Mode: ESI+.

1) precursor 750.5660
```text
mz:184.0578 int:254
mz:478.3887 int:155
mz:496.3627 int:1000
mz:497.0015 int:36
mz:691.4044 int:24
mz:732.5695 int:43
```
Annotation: Tentative composition C40H81NO9P+. A better scan would help confirm this. Elutes at 956 s.

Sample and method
Species: Homo sapiens
Acquired on: LTQ Orbitrap Velos
Time: 48 h
Material: cells
Treatment: GFP plasmid
Strain: HEK293T
Title: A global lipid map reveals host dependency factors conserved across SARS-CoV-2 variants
